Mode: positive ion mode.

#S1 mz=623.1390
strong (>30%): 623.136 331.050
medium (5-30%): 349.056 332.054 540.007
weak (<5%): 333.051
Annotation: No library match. Formula candidates: C31H27O14+ (88% of fragment height). RT = 0.4 min

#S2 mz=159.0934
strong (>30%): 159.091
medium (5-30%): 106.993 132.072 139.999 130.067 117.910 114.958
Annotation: Ion formula probably C10H11N2+. This scan alone may not settle the call. RT = 1.3 min

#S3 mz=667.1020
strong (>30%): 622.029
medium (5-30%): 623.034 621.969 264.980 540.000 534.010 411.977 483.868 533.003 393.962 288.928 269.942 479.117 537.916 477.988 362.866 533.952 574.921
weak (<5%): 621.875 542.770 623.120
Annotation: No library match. Formula candidates: C20H30N4NaO16P2+ (75% of fragment height). RT = 1.5 min

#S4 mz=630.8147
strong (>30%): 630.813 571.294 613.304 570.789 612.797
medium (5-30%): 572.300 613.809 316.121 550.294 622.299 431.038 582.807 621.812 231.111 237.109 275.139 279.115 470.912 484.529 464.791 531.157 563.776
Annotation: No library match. No formula scored well. Losses from the precursor: CH4S to 582.807, C2H4O2 to 570.789. RT = 2.6 min

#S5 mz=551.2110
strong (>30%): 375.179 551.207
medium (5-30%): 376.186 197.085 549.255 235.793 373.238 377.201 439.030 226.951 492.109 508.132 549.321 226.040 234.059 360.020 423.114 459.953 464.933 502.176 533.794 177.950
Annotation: Ion formula probably C25H36NaO12+. This scan alone may not settle the call. (p = 0.82). RT = 3.2 min

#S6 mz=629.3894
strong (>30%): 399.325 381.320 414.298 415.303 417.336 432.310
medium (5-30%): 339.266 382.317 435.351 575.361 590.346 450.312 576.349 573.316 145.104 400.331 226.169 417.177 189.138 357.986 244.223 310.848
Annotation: Fragment formulas: 415.303 C23H43O6+, 399.325 C27H43O2+. Ion formula probably C33H57O11+. (p = 0.59). RT = 3.5 min.
Ranked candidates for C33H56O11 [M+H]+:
CC(CC(CC(C)(C)O)OC1OC(C(=O)O)C(O)C(O)C1O)C1CCC2C3C(O)CC4CC(O)CCC4(C)C3CC(O)C12C: 0.19
something else: 0.81

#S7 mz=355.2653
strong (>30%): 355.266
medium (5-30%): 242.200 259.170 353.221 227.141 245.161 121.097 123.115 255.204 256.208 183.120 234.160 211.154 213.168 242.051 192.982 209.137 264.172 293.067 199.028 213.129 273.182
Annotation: Ion formula probably C24H35O2+. This scan alone may not settle the call. RT = 3.7 min

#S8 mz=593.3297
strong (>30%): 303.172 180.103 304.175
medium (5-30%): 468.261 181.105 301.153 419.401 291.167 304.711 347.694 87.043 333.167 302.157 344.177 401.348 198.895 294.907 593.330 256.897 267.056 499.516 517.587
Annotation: Likely formula C33H44N4O6 ([M+H]+, ion C33H45N4O6+). Likely class: Tetrapyrroles and derivatives. (p = 0.75). RT = 3.8 min.
Ranked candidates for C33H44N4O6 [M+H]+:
Urobilinogen, CCC1=C(C)C(Cc2[nH]c(Cc3[nH]c(CC4NC(=O)C(C)=C4CC)c(C)c3CCC(=O)O)c(CCC(=O)O)c2C)NC1=O: 0.47
something else: 0.53

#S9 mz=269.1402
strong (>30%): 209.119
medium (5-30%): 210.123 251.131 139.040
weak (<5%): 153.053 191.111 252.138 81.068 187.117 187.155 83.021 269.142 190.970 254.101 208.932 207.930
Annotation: [M+H]+ of C14H20O5; best candidate, uncertain: CCCCCc1oc(CCC(=O)O)c(C(=O)O)c1C. (p = 0.63). RT = 3.8 min.
Ranked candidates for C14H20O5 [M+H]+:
CCCCCc1oc(CCC(=O)O)c(C(=O)O)c1C: 0.63
something else: 0.37

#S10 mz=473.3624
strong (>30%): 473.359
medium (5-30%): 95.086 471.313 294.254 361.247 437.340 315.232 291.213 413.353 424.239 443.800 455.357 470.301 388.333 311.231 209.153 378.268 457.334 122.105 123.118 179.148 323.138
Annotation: Assigned ions: 455.357 C30H47O3+, 437.340 C30H45O2+, 315.232 C21H31O2+, 95.086 C7H11+. The ion is C30H49O4+. RT = 4.8 min

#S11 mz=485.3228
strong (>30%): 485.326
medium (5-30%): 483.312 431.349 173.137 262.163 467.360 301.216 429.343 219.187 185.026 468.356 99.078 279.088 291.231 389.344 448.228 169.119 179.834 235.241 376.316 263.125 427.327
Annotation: Ion formula probably C28H46NaO5+. This ion alone may not settle the call. RT = 4.9 min

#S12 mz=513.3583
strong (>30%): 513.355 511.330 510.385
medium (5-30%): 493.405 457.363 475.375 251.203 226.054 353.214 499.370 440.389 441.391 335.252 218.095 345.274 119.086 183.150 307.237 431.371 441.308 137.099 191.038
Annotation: Ion formula probably C30H50NaO5+. This scan alone may not settle the call. Much of the strong signal is not assigned to this ion. RT = 5.1 min

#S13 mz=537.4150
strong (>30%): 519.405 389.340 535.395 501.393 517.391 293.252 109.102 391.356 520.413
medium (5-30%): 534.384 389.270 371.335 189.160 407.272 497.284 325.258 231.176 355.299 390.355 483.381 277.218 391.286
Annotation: Ion formula probably C32H57O6+. This scan alone may not settle the call. RT = 5.1 min

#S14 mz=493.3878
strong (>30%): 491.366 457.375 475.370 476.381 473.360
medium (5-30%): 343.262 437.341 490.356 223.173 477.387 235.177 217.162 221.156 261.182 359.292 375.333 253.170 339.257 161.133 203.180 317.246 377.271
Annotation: Ion formula probably C30H53O5+. This scan alone may not settle the call. Much of the strong signal is not assigned to this ion. RT = 5.2 min

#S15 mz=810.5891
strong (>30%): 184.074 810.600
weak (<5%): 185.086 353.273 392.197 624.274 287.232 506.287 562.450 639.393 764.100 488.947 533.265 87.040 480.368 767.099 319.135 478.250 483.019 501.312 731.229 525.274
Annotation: Ion formula probably C44H86NNaO8P+. This ion alone may not settle the call. (p = 0.89). RT = 5.2 min

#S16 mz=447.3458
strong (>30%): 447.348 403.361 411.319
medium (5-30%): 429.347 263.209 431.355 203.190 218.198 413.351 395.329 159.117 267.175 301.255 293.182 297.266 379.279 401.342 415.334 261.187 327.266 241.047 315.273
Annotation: Ion formula probably C28H47O4+. This scan alone may not settle the call. RT = 5.4 min

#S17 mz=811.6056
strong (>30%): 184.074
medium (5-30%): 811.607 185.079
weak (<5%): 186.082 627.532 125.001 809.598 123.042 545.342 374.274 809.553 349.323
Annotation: Probably PC 38:4, C46H84NO8P, as [M+H]+. The selected precursor is its M+1 isotope peak. (p = 0.84). RT = 5.6 min

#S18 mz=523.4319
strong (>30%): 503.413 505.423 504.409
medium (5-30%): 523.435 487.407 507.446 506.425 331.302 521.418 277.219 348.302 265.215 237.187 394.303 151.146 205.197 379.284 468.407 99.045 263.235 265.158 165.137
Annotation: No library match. No formula scored well. Losses from the precursor: H2O to 505.423, 2 H2O to 487.407. RT = 5.6 min

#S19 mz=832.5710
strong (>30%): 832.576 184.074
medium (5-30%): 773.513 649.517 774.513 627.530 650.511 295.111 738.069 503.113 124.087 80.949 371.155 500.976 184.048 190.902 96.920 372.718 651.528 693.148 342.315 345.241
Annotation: Likely formula C44H82NO11P ([M+H]+, ion C44H83NO11P+). (p = 0.74). RT = 5.9 min.
Ranked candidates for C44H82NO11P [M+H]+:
p-isopgf2-pc, CCCCCCCCCCCCCCCC(=O)OCC(COP(=O)([O-])OCC[N+](C)(C)C)OC(=O)CCCC=CCC1C(O)CC(O)C1C=CC(O)CCCCC: 0.20
CCCCCCCCCCCCCCCCOCC(COP(=O)([O-])OCC[N+](C)(C)C)OC(=O)CCCC=CCC1C2CC(OO2)C1C=CC(CCCCC)OO: 0.04
something else: 0.76

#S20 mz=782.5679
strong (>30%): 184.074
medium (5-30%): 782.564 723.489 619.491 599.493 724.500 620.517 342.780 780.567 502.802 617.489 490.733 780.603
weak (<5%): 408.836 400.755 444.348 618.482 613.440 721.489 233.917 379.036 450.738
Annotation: Assigned ions: 724.500 C40H71NO8P+, 723.489 C41H72O8P+, 620.517 C38H71NO3P+. A weak lead: PC 36:4, C44H80NO8P, [M+H]+. (p = 0.62). RT = 6.0 min

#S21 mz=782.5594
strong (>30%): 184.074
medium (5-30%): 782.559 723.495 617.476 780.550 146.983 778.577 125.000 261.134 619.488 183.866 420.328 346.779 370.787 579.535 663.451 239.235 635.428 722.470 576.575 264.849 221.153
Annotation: Ion formula probably C42H82NNaO8P+. This scan alone may not settle the call. (p = 0.56). RT = 6.0 min

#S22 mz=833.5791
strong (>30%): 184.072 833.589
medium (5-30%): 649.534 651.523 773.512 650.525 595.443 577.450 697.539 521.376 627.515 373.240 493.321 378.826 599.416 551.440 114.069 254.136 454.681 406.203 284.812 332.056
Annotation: Peaks explained: 773.512 C45H74O8P+, 184.072 C5H15NO4P+. A weak lead: PE 42:8, C47H78NO8P, [M+NH4]+. (p = 0.58). RT = 6.0 min

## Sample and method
Sample origin: Homo sapiens
Acquired on: maXis
Preparation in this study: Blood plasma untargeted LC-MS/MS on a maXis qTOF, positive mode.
Run details: material: blood plasma; time: 120 min after dosing; clinical group: before antibiotics; method: LC-MS/MS positive mode maXis; treatment: probe drugs (omeprazole, dextromethorphan, caffeine, midazolam)
Project: INN - Drug Metabolism Blood
Tags: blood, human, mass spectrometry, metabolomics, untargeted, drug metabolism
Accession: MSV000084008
